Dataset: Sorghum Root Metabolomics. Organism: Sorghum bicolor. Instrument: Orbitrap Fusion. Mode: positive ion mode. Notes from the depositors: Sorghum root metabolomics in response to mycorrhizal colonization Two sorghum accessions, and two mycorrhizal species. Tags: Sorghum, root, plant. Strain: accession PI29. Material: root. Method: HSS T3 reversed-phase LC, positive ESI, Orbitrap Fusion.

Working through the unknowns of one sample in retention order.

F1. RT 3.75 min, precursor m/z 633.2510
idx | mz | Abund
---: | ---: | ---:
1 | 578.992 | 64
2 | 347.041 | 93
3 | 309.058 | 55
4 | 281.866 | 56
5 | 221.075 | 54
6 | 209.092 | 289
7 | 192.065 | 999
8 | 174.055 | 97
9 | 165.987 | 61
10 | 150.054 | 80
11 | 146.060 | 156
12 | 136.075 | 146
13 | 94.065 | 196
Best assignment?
Small ions: 150.054 C8H8NO2+, 136.075 C8H10NO+, 94.065 C6H8N+.

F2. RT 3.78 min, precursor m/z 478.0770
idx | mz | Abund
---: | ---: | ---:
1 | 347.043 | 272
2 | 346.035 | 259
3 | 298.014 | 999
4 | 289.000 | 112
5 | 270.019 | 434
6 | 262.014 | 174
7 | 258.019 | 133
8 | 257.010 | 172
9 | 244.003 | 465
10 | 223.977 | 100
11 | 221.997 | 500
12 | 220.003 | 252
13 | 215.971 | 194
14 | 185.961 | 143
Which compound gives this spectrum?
Likely iron adduct ion: FeC17H26O12+.

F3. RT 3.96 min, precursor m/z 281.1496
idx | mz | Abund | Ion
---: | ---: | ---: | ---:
1 | 265.083 | 51 | 
2 | 235.054 | 128 | 
3 | 136.075 | 999 | C8H10NO+ (loss of C6H11NO3)
4 | 119.049 | 105 | C8H7O+ (loss of C6H14N2O3)
What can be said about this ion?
C14H21N2O4+; most likely C14H20N2O4 as [M+H]+. No structure assigned. Class: Carboxylic acids and derivatives.
Candidates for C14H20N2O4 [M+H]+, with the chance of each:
  0.30 Tyrosyl-Valine, CC(C)C(NC(=O)C(N)Cc1ccc(O)cc1)C(=O)O
  0.70 other

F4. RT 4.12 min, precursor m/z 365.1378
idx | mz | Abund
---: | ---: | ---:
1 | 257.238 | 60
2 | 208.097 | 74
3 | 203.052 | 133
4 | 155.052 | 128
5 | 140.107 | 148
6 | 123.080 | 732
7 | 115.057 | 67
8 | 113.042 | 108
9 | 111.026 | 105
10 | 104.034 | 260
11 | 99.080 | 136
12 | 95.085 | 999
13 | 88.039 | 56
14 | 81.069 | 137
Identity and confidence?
Candidate ion formulas, none certain: C14H25N2O7S+, score 0.67. The first would be C14H24N2O7S as [M+H]+. Under C14H25N2O7S+: main product ions: 208.097 C11H14NO3+, 203.052 C12H11OS+, 155.052 C8H11OS+, 140.107 C8H14NO+, 123.080 C8H11O+, 115.057 C6H11S+, 113.042 C6H9S+, 111.026 C6H7S+, 104.034 C3H6NO3+, 99.080 C6H11O+, 95.085 C7H11+, 88.039 C3H6NO2+, 81.069 C6H9+.

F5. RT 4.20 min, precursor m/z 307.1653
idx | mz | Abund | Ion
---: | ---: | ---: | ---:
1 | 307.165 | 920 | precursor
2 | 261.160 | 999 | C15H21N2O2+ (loss of CH2O2)
3 | 216.102 | 127 | 
4 | 185.030 | 59 | 
5 | 137.890 | 59 | 
Best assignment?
C16H23N2O4+; most likely C16H22N2O4 as [M+H]+. No structure assigned.

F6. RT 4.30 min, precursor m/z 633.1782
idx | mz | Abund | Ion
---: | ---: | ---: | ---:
1 | 471.128 | 323 | C24H23O10+ (loss of C4H11NaO5)
2 | 453.114 | 112 | C22H22NaO9+ (loss of C6H12O6)
3 | 291.063 | 999 | C16H12NaO4+
4 | 284.919 | 60 | 
5 | 269.081 | 344 | C16H13O4+
Which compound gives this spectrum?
C28H34NaO15+; most likely C28H34O15 as [M+Na]+. No structure assigned.

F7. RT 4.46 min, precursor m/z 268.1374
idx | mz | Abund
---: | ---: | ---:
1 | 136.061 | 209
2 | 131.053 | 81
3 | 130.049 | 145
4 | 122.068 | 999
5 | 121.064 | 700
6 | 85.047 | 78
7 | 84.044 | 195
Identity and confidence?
C13H19N2O4+; most likely C13H18N2O4 as [M+H]+. No structure assigned. The selected precursor is its M+1 isotope peak.

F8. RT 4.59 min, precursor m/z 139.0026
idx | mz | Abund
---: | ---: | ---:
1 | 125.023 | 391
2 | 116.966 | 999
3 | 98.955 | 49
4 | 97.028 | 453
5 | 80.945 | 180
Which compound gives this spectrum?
Reads as inorganic or metal-containing ion.

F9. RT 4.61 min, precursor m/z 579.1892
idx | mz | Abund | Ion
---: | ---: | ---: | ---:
1 | 579.189 | 999 | precursor
2 | 447.147 | 103 | C19H27O12+ (loss of C3H9NaO4)
3 | 255.063 | 18 | C15H11O4+
4 | 242.912 | 17 | 
Which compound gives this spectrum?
Ion formula probably C22H36NaO16+.

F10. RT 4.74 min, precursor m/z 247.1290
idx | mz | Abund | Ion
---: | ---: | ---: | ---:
1 | 168.875 | 57 | 
2 | 166.087 | 87 | 
3 | 156.102 | 104 | C8H14NO2+ (loss of C2H5NO3)
4 | 145.062 | 53 | 
5 | 141.102 | 284 | C7H13N2O+ (loss of C3H6O4)
6 | 132.101 | 150 | C6H14NO2+ (loss of C4H5NO3)
7 | 113.107 | 161 | C6H13N2+ (loss of C4H6O5)
8 | 111.031 | 57 | 
9 | 110.024 | 133 | C5H4NO2+ (loss of C5H15NO3)
10 | 88.039 | 456 | C3H6NO2+ (loss of C7H13NO3)
11 | 86.096 | 999 | C5H12N+ (loss of C5H7NO5)
Identity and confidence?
[M+H]+ of C10H18N2O5; a weak lead is aspartylleucine, CC(C)CC(NC(=O)C(N)CC(=O)O)C(=O)O or something close to it. Class: Carboxylic acids and derivatives.
Candidates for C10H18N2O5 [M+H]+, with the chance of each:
  0.63 aspartylleucine, CC(C)CC(NC(=O)C(N)CC(=O)O)C(=O)O
  0.08 Asp-Ile, CCC(C)C(NC(=O)C(N)CC(=O)O)C(=O)O
  0.29 other

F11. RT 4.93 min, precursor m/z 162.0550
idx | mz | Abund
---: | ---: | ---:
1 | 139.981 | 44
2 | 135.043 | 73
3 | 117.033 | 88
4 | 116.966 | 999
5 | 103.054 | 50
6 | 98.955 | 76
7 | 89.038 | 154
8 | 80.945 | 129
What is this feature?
Ion formula probably C9H8NO2+. Much of the strong signal is not assigned to this ion.

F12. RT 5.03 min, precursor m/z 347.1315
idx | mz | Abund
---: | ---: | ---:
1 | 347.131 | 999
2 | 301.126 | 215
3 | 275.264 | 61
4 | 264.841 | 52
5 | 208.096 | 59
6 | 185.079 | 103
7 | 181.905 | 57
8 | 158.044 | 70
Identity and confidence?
Ion formula probably C13H24NaO9+. A better scan would help confirm this.

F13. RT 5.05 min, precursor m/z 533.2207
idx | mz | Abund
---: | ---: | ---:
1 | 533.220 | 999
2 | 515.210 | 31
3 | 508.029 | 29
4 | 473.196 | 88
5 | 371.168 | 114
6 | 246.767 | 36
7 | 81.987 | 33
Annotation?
Ion formula probably C22H38NaO13+.

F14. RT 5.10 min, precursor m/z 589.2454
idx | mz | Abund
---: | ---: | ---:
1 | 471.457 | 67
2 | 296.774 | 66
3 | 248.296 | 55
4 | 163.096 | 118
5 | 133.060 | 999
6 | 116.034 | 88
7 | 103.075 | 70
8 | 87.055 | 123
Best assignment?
Candidate ion formulas, none certain: C22H41N2O16+, score 0.71. Under C22H41N2O16+: main product ions: 163.096 C7H15O4+, 133.060 C4H9N2O3+, 116.034 C4H6NO3+, 103.075 C5H11O2+, 87.055 C3H7N2O+.

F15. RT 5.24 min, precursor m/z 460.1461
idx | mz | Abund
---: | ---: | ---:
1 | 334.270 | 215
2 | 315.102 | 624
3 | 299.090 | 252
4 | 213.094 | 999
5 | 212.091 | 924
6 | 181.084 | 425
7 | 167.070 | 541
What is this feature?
Ion formula probably C19H26NO12+. A better scan would help confirm this.

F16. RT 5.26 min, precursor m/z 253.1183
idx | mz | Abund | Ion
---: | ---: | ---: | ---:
1 | 166.086 | 116 | C9H12NO2+ (loss of C3H5NO2)
2 | 162.091 | 48 | C10H12NO+ (loss of C2H5NO3)
3 | 120.080 | 999 | C8H10N+ (loss of C4H7NO4)
What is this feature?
C12H17N2O4+; most likely C12H16N2O4 as [M+H]+. No structure assigned. A better scan would help confirm this.
Candidates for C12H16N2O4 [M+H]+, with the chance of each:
  0.30 Ser-phe, NC(CO)C(=O)NC(Cc1ccccc1)C(=O)O
  0.04 H-Phe-Ser-OH, NC(Cc1ccccc1)C(=O)NC(CO)C(=O)O
  0.66 other

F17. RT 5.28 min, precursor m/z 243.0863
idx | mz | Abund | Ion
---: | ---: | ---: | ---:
1 | 207.066 | 129 | 
2 | 181.049 | 682 | C9H9O4+ (loss of C2H6O2)
3 | 180.041 | 198 | C9H8O4+•
4 | 179.069 | 67 | C10H11O3+ (loss of CH2O2 + H2O)
5 | 171.065 | 146 | C8H11O4+ (loss of C3H4O2)
6 | 155.070 | 70 | C8H11O3+ (loss of C3H4O3)
7 | 140.046 | 999 | C7H8O3+•
8 | 137.059 | 200 | C8H9O2+ (loss of C3H6O4)
9 | 133.027 | 78 | C8H5O2+ (loss of C3H10O4)
10 | 123.043 | 112 | C7H7O2+ (loss of C4H8O4)
11 | 119.048 | 68 | C8H7O+ (loss of C3H8O5)
12 | 109.064 | 143 | C7H9O+ (loss of C4H6O5)
13 | 95.049 | 134 | C6H7O+ (loss of C5H8O5)
14 | 91.054 | 66 | C7H7+ (loss of C4H8O6)
Identity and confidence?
Tentatively 2,3-dihydroxy-1-(4-hydroxy-3,5-dimethoxyphenyl)propan-1-one, COc1cc(C(=O)C(O)CO)cc(OC)c1O (C11H14O6, [M+H]+).
Candidates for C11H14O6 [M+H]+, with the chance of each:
  0.51 2,3-dihydroxy-1-(4-hydroxy-3,5-dimethoxyphenyl)propan-1-one, COc1cc(C(=O)C(O)CO)cc(OC)c1O
  0.06 3,3-dihydroxy-1-(4-hydroxy-3,5-dimethoxyphenyl)propan-1-one, COc1cc(C(=O)CC(O)O)cc(OC)c1O
  0.03 syringylglycerol, COc1cc(C(=O)OCCO)cc(OC)c1O
  0.40 other

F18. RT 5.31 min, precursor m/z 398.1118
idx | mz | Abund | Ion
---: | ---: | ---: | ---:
1 | 345.063 | 40 | C14H17O8S+ (loss of 2 H2O + NH3)
2 | 314.251 | 53 | 
3 | 201.021 | 557 | C8H9O4S+ (loss of C6H15NO6)
4 | 173.026 | 160 | C7H9O3S+
5 | 129.000 | 72 | C5H5O2S+
6 | 115.038 | 84 | C5H7O3+
7 | 97.028 | 999 | C5H5O2+
Which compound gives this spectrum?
Ion formula probably C14H24NO10S+.

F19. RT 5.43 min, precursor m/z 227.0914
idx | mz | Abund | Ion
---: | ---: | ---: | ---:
1 | 195.208 | 47 | 
2 | 181.087 | 53 | 
3 | 181.049 | 999 | C9H9O4+ (loss of C2H6O)
4 | 172.045 | 44 | 
5 | 171.065 | 141 | C8H11O4+ (loss of C3H4O)
6 | 167.070 | 64 | C9H11O3+ (loss of C2H4O2)
7 | 155.071 | 53 | 
8 | 140.046 | 360 | C7H8O3+•
9 | 96.102 | 49 | 
What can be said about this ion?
[M+H]+ of C11H14O5; a weak lead is COc1cc(C(=O)CCO)cc(OC)c1O or something close to it.
Candidates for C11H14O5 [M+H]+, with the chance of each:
  0.30 COc1cc(C(=O)CCO)cc(OC)c1O
  0.04 3-hydroxy-1-(3-hydroxy-4,5-dimethoxyphenyl)propan-1-one, COc1cc(C(=O)CCO)cc(O)c1OC
  0.66 other

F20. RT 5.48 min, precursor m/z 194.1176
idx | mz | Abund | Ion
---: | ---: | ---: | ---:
1 | 173.508 | 595 | 
2 | 135.044 | 999 | C8H7O2+ (loss of C3H9N)
3 | 107.049 | 167 | C7H7O+ (loss of C4H9NO)
4 | 83.360 | 45 | 
Which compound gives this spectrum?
Ion formula C11H16NO2+; adduct and structure open.

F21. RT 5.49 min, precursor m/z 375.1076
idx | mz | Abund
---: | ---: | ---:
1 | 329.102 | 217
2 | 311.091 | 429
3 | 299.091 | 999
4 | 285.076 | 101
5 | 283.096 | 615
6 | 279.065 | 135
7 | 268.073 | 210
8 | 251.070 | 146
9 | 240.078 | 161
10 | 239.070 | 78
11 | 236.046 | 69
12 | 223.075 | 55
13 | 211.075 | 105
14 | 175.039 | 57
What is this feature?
C19H19O8+; most likely C19H18O8 as [M+H]+. No structure assigned.

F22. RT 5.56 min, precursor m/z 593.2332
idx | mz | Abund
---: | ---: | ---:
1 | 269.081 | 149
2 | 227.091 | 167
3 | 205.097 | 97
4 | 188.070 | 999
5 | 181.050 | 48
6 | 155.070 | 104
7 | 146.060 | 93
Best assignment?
Small ions: 155.070 C8H11O3+.

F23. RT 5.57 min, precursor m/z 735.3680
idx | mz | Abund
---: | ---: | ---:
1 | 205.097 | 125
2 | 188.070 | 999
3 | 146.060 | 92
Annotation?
Candidate ion formulas, none certain: C35H56N2NaO13+, score 0.21.

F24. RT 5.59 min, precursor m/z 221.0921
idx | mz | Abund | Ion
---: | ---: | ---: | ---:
1 | 175.087 | 241 | C10H11N2O+ (loss of CH2O2)
2 | 158.060 | 999 | C10H8NO+ (loss of CH5NO2)
3 | 157.076 | 304 | C10H9N2+ (loss of CH2O2 + H2O)
4 | 132.044 | 425 | C8H6NO+ (loss of C3H7NO2)
5 | 130.065 | 494 | C9H8N+ (loss of C2H5NO3)
Best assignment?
Tentatively Oxindolylalanine, NC(CC1C(=O)Nc2ccccc21)C(=O)O (C11H12N2O3, [M+H]+).
Candidates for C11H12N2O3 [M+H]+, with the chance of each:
  0.57 Oxindolylalanine, NC(CC1C(=O)Nc2ccccc21)C(=O)O
  0.06 O=C(O)C1CC2c3ccccc3NOC2N1
  0.05 O=C(O)C1CC2(O)c3ccccc3NC2N1
  0.32 other

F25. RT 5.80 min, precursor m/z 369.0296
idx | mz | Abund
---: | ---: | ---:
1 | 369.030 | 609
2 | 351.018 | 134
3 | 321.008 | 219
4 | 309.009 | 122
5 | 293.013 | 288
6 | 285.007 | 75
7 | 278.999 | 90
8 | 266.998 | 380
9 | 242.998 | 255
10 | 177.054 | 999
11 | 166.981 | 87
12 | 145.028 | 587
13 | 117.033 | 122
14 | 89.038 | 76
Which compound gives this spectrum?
Neutral losses: H2O to 351.018. Small ions: 89.038 C7H5+.

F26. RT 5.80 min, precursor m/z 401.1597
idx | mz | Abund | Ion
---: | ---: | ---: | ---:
1 | 357.116 | 88 | 
2 | 330.109 | 97 | 
3 | 321.738 | 52 | 
4 | 315.087 | 269 | 
5 | 303.137 | 185 | C21H19O2+ (loss of CH6O5)
6 | 263.107 | 55 | 
7 | 201.068 | 51 | 
8 | 184.162 | 42 | 
9 | 184.097 | 69 | 
10 | 175.053 | 55 | 
11 | 159.059 | 98 | 
12 | 147.044 | 999 | C9H7O2+
13 | 119.049 | 61 | C8H7O+
Best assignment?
Ion formula probably C22H25O7+.
Candidates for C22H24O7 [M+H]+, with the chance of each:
  0.12 COC(C1CC=CC(=O)O1)C1CC1C(=O)C(C)OC(=O)C=Cc1ccc(O)cc1
  0.88 other

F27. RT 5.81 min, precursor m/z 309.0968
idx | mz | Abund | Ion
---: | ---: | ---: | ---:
1 | 276.360 | 50 | 
2 | 199.621 | 54 | 
3 | 173.513 | 530 | 
4 | 147.044 | 999 | C9H7O2+ (loss of C6H10O5)
5 | 119.049 | 152 | C8H7O+ (loss of C7H10O6)
6 | 104.162 | 49 | 
Identity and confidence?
[M+H-H2O]+ of C15H18O8; a weak lead is O=C(C=Cc1ccc(O)cc1)OC1C(O)OC(CO)C(O)C1O or something close to it.

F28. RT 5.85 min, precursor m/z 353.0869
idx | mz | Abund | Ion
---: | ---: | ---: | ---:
1 | 249.076 | 999 | C13H13O5+ (loss of C3H4O4)
2 | 231.065 | 247 | C13H11O4+ (loss of C3H6O5)
3 | 217.049 | 463 | C12H9O4+ (loss of C4H8O5)
4 | 205.049 | 124 | C11H9O4+ (loss of C5H8O5)
5 | 203.070 | 679 | C12H11O3+ (loss of C4H6O6)
6 | 199.039 | 317 | C12H7O3+ (loss of C4H10O6)
7 | 189.054 | 219 | C11H9O3+ (loss of C5H8O6)
8 | 177.054 | 645 | C10H9O3+ (loss of C6H8O6)
9 | 171.044 | 223 | C11H7O2+ (loss of C5H10O7)
10 | 167.034 | 176 | C8H7O4+ (loss of C8H10O5)
11 | 161.059 | 161 | C10H9O2+ (loss of C6H8O7)
12 | 147.044 | 273 | C9H7O2+
13 | 139.039 | 404 | C7H7O3+
14 | 111.044 | 195 | C6H7O2+
What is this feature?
C16H17O9+; most likely C16H16O9 as [M+H]+. No structure assigned.

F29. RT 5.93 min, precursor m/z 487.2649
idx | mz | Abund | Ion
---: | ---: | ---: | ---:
1 | 487.266 | 194 | precursor
2 | 325.212 | 999 | C17H29N2O4+ (loss of C6H10O5)
3 | 308.184 | 75 | C17H26NO4+ (loss of C6H13NO5)
4 | 307.200 | 88 | C17H27N2O3+ (loss of C6H12O6)
5 | 290.175 | 83 | 
What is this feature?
Ion formula probably C23H39N2O9+.
